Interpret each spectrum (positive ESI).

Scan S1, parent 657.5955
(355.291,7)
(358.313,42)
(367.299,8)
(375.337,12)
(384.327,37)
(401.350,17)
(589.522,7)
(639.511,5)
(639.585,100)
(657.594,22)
Likely formula C42H76N2O3 ([M+H]+, ion C42H77N2O3+). Confidence 0.83. tR 11.0 min.
Peaks: 358.313 C24H40NO+ | 375.337 C24H43N2O+ | 384.327 C26H42NO+ | 401.350 C26H45N2O+ | 639.585 C42H75N2O2+ (loss of H2O) | 657.594 C42H77N2O3+ (precursor)

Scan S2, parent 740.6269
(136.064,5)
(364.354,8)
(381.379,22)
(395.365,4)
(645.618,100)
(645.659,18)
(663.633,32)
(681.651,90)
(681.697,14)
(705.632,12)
Tentative composition C44H83N3NaO4+. Another ion of the same compound would help confirm this. tR 11.2 min.

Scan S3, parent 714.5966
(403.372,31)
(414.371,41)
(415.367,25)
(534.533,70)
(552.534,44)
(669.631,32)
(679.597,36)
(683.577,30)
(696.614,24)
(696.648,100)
Neutral losses: C6H12O6 to 534.533. tR 11.3 min.

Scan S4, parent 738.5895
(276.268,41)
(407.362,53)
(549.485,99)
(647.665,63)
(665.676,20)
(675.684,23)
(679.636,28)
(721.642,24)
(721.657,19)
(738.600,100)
Tentative composition C43H80NO8+. tR 11.3 min.

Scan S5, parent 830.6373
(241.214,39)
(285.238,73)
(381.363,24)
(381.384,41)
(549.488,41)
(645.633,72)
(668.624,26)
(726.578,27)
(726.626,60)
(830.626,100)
No confident match or formula. tR 11.5 min.

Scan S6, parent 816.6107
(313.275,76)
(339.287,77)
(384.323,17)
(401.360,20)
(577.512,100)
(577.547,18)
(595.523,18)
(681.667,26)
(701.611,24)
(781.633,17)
Tentative composition C45H87NO9P+. Class: Glycerophospholipids. Confidence 0.70. tR 11.6 min.
Peaks: 313.275 C19H37O3+ | 339.287 C21H39O3+ | 401.360 C24H49O4+ | 595.523 C37H72O3P+

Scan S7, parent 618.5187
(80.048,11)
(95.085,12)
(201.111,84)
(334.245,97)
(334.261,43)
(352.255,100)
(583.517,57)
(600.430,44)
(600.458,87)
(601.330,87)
Tentative composition C37H73KNO3+. Another ion of the same compound would help confirm this. tR 11.7 min.

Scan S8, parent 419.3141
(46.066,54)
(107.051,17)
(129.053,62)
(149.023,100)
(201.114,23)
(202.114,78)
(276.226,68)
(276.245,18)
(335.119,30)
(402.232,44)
Tentative composition C26H43O4+. This spectrum alone may not be enough to confirm it. tR 11.8 min.

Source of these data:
Source given for the study: unidentified soil organisms
Mass spectrometer: TripleTOF 5600
Method: positive mode, TripleTOF 5600
Material: soil
Title: Nitrogen deposition soil samples
